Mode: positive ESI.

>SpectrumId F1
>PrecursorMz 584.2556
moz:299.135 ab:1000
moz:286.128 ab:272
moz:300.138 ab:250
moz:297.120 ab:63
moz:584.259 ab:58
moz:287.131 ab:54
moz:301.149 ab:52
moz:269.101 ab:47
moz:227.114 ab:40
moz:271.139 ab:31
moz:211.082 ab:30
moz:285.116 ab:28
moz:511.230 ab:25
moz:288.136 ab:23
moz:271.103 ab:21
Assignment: Ranked ion formulas (unconfirmed): C24H42NO15+ (score 0.39, explains 92%). It comes off at 789 s.

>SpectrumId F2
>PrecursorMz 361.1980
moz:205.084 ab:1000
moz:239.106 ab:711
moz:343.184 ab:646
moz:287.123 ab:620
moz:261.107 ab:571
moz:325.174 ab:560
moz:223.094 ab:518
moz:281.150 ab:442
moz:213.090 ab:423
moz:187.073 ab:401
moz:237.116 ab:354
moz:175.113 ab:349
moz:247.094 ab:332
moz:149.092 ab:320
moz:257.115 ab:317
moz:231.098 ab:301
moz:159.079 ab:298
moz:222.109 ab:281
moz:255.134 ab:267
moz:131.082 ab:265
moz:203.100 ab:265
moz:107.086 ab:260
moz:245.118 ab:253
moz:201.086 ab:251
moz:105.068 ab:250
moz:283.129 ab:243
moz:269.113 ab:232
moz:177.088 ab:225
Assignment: Ion formula probably C21H29O5+. A better scan would help confirm this. Some main peaks are unassigned, so the spectrum may be mixed. It comes off at 398 s.

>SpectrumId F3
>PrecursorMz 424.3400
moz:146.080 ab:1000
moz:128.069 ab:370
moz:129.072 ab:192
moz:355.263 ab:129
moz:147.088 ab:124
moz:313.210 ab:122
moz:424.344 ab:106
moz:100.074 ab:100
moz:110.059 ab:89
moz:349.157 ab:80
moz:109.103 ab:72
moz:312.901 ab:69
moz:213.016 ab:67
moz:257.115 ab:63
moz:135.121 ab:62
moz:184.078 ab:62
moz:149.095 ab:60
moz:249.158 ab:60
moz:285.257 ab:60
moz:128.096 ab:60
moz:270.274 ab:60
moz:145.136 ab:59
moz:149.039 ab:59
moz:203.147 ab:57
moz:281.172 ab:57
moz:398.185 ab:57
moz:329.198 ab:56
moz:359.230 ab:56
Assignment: Ranked ion formulas (unconfirmed): C25H46NO4+ (score 0.39, explains 41%). Fragments with one fitting formula: 146.080 C6H12NO3+. It comes off at 536 s.

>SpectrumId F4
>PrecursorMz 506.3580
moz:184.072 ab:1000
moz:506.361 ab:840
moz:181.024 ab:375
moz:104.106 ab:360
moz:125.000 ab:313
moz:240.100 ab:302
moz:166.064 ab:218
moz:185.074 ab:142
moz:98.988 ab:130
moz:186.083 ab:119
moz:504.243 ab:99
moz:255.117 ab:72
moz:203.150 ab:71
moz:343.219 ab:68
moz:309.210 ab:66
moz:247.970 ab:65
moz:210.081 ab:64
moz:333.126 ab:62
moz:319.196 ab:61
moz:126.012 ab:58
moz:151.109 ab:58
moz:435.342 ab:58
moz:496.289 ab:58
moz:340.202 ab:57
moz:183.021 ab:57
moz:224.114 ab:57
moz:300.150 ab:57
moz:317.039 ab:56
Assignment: Ion C26H53NO6P+, likely [M+H]+ of C26H52NO6P; structure open. Likely class: Glycerophospholipids. It comes off at 580 s.
Peaks: 104.106 C5H14NO+; 125.000 C2H6O4P+; 166.064 C12H8N+; 181.024 C5H10O5P+; 184.072 C5H15NO4P+; 506.361 C26H53NO6P+ (precursor)

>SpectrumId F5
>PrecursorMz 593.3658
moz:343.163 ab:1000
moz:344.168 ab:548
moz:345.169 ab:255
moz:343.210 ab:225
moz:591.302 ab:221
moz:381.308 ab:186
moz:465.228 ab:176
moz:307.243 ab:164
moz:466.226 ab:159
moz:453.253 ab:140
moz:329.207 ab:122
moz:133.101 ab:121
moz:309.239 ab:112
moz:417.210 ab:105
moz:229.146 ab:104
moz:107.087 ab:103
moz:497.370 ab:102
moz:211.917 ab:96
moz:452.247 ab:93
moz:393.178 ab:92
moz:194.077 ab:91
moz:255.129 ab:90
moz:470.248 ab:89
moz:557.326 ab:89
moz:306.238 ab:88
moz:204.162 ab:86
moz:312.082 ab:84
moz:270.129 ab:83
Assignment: Fragments with one fitting formula: 133.101 C10H13+. It comes off at 400 s.

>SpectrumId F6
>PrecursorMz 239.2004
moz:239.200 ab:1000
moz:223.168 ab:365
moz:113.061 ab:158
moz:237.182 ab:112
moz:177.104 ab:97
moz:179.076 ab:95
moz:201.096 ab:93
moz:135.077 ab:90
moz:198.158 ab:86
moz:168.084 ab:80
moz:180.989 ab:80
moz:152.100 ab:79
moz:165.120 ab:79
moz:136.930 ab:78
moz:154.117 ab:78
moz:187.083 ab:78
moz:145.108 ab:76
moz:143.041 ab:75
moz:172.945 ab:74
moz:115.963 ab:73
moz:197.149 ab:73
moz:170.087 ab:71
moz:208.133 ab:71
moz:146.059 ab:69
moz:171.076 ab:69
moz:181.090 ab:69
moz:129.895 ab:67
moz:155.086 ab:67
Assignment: Ion formula C15H27O2+; adduct and structure open. It comes off at 514 s.

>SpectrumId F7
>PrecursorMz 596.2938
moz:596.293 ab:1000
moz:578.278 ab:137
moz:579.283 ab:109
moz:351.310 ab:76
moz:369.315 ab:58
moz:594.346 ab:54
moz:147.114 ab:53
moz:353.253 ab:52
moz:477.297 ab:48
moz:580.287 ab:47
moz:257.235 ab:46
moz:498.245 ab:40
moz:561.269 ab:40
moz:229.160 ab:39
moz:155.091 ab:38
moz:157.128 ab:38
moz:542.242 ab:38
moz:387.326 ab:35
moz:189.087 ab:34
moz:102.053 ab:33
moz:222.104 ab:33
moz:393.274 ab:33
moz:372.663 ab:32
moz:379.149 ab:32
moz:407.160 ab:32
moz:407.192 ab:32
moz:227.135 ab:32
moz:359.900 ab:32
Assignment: Precursor loses H2O to 578.278. Fragments with one fitting formula: 155.091 C6H11N4O+. It comes off at 416 s.

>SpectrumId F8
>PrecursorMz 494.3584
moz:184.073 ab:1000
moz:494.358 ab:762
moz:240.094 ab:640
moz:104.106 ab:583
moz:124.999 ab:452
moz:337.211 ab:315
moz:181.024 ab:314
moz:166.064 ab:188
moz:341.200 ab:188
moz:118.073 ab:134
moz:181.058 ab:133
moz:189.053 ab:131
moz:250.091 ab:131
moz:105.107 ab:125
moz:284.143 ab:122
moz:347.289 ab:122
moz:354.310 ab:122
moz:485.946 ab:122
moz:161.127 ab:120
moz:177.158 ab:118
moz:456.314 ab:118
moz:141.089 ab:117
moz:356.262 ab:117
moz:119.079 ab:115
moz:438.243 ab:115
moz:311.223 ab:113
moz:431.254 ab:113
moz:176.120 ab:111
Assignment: Probably LPC O-17:1, C25H52NO6P, as [M+H]+. It comes off at 586 s.

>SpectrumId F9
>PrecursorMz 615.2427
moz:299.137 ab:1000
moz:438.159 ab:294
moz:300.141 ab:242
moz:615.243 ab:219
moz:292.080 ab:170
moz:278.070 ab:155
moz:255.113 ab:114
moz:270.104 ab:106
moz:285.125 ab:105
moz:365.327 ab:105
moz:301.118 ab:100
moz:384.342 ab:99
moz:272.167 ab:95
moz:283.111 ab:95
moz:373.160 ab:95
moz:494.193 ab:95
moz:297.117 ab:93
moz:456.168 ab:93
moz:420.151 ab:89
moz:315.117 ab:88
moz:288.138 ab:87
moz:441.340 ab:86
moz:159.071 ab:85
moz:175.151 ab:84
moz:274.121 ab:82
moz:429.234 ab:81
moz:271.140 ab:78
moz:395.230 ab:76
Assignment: Ion formula probably C33H35N4O8+. It comes off at 470 s.
Peaks: 292.080 C14H14NO6+; 297.117 C12H17N4O5+; 299.137 C17H19N2O3+; 301.118 C16H17N2O4+; 315.117 C13H19N2O7+; 420.151 C23H22N3O5+ (C10H13NO3 lost); 438.159 C30H20N3O+ (C3H15NO7 lost); 456.168 C30H22N3O2+ (C3H13NO6 lost); 615.243 C33H35N4O8+ (precursor)

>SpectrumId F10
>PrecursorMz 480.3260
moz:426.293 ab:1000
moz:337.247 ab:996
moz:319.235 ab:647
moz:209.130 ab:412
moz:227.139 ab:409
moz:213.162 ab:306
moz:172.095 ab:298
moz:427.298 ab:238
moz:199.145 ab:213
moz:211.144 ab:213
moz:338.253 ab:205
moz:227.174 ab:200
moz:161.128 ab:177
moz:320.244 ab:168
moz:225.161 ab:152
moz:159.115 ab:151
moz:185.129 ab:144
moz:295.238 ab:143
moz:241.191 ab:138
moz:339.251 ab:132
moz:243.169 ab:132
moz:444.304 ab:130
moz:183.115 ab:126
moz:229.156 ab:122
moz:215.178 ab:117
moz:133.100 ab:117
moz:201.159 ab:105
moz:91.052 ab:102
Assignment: Precursor loses 2 H2O to 444.304, 3 H2O to 426.293. Fragments with one fitting formula: 133.100 C10H13+. It comes off at 396 s.

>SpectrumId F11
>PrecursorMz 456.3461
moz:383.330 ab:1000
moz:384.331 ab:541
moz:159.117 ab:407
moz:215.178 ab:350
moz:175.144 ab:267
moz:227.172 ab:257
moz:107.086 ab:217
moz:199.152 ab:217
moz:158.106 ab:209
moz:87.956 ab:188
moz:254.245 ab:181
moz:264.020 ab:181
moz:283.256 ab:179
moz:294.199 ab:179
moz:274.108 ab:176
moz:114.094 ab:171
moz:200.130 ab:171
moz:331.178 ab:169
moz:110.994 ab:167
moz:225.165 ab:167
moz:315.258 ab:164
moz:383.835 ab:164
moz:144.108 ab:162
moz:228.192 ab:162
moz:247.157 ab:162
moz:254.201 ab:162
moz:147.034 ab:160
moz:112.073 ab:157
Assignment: Ion formula probably C29H46NO3+. Some main peaks are unassigned, so the spectrum may be mixed. It comes off at 519 s.

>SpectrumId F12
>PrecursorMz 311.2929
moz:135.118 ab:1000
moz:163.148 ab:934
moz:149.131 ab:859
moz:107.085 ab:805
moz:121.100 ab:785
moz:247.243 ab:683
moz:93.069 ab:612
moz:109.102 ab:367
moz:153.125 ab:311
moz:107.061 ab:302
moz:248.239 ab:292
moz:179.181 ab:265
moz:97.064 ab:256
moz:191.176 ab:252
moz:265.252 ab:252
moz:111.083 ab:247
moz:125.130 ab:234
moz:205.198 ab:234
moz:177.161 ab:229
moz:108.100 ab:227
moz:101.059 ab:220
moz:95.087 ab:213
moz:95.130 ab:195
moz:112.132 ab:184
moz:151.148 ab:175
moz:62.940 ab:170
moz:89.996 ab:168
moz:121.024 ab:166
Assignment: Ion formula C20H39O2+; adduct and structure open. It comes off at 741 s.

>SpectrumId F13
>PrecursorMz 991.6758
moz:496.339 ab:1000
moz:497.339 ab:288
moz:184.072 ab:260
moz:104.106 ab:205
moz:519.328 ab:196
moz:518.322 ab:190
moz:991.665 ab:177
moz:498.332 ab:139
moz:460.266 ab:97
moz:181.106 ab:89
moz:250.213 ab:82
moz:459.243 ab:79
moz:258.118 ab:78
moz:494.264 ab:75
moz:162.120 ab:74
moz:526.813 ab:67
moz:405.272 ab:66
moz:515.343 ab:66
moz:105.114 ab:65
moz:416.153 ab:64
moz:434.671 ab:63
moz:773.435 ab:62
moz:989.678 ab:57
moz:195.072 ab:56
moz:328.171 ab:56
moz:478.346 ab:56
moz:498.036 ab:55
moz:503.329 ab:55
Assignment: Ion formula C48H101N2O14P2+; adduct and structure open. A better scan would help confirm this. It comes off at 551 s.
Peaks: 104.106 C5H14NO+; 181.106 C7H17O5+; 184.072 C5H15NO4P+; 258.118 C8H20NO8+; 991.665 C48H101N2O14P2+ (precursor)

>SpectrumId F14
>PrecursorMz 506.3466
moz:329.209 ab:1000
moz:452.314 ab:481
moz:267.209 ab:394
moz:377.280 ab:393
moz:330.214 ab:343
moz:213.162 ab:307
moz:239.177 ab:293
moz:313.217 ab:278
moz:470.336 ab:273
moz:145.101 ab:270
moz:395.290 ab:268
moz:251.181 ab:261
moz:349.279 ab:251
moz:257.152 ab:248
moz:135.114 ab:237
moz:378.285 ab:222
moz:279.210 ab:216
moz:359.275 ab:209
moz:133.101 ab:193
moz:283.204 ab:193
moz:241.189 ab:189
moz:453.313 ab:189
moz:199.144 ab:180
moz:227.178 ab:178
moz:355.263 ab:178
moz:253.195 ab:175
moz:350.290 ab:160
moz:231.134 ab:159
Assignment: Ion formula probably C29H48NO6+. Likely class: Steroids and steroid derivatives. It comes off at 447 s.
Peaks: 133.101 C10H13+; 145.101 C11H13+; 213.162 C16H21+; 227.178 C17H23+; 239.177 C18H23+; 253.195 C19H25+; 257.152 C17H21O2+; 267.209 C20H27+; 283.204 C20H27O+; 329.209 C21H29O3+ (C8H19NO3 lost); 350.290 C18H40NO5+ (C11H8O lost); 355.263 C24H35O2+ (C5H13NO4 lost); 359.275 C20H39O5+ (C9H9NO lost); 377.280 C27H37O+ (C2H11NO5 lost); 378.285 C19H40NO6+ (C10H8 lost); 395.290 C27H39O2+ (C2H9NO4 lost); 452.314 C29H42NO3+ (3 H2O lost)

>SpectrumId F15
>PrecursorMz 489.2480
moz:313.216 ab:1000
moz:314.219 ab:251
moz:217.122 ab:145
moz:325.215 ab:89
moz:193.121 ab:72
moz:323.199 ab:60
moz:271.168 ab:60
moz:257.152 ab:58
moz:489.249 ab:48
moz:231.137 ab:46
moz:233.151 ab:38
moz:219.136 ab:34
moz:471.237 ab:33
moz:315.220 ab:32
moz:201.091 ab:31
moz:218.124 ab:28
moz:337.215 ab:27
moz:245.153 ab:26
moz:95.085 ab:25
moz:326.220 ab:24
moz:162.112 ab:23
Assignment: Ion formula probably C27H37O8+. It comes off at 451 s.
Peaks: 193.121 C12H17O2+; 217.122 C14H17O2+; 231.137 C15H19O2+; 257.152 C17H21O2+; 271.168 C18H23O2+; 313.216 C21H29O2+ (C6H8O6 lost); 323.199 C22H27O2+ (C5H10O6 lost); 325.215 C22H29O2+ (C5H8O6 lost); 489.249 C27H37O8+ (precursor)

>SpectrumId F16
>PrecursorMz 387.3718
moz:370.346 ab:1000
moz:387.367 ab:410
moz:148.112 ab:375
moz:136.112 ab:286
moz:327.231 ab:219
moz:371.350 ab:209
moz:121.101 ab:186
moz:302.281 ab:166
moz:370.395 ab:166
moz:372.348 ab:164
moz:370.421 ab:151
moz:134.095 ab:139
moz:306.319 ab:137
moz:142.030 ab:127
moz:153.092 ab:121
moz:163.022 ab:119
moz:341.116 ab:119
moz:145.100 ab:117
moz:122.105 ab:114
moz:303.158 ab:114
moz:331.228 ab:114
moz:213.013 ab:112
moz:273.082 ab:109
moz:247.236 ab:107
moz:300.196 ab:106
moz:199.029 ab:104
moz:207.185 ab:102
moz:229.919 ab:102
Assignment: Ion formula probably C26H47N2+. A better scan would help confirm this. It comes off at 638 s.

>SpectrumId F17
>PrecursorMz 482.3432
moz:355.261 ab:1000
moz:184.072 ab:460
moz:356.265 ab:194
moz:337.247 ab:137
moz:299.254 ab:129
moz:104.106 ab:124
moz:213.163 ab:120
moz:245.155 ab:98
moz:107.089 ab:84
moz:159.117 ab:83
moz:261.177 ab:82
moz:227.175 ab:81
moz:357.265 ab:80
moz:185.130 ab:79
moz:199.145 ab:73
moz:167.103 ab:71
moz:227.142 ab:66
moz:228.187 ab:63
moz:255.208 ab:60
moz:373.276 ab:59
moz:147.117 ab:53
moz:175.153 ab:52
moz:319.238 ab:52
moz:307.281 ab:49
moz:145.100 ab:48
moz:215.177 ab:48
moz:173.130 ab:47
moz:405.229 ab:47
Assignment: Fragments with one fitting formula: 159.117 C12H15+, 147.117 C11H15+, 104.106 C5H14NO+. It comes off at 519 s.

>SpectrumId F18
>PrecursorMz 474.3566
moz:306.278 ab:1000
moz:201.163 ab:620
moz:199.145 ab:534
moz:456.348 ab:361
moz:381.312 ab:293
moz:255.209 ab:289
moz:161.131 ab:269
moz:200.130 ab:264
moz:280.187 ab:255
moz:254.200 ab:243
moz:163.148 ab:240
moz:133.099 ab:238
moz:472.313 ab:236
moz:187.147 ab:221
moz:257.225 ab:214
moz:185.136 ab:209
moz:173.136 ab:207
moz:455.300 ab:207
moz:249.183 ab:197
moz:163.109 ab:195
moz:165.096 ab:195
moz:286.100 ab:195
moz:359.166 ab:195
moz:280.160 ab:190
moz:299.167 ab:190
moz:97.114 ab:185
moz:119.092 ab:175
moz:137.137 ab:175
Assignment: Ion formula C29H48NO4+; adduct and structure open. It comes off at 518 s.

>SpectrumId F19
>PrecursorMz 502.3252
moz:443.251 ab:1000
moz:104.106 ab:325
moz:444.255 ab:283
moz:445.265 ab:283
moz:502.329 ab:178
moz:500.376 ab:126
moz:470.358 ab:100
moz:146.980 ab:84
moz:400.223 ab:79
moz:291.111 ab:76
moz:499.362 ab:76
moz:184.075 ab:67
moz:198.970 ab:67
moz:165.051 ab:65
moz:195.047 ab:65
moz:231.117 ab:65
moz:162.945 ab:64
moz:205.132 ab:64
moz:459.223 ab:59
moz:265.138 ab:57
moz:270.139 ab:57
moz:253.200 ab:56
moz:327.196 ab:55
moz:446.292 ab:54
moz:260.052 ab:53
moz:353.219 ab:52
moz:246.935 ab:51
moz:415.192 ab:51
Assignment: A weak lead: LPC O-16:1, C24H50NO6P, [M+Na]+. It comes off at 565 s.
Peaks: 104.106 C5H14NO+; 146.980 C2H5NaO4P+; 353.219 C18H35NaO3P+ (C6H15NO3 lost); 443.251 C21H41NaO6P+ (C3H9N lost); 445.265 C21H43NaO6P+ (C3H7N lost); 502.329 C24H50NNaO6P+ (precursor)

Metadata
Organisms in the study include: Homo sapiens, Rattus norvegicus
Mass spectrometer: maXis
Preparation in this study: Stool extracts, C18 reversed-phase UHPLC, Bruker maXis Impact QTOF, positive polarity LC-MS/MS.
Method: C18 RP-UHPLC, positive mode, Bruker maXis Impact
Material: stool
Data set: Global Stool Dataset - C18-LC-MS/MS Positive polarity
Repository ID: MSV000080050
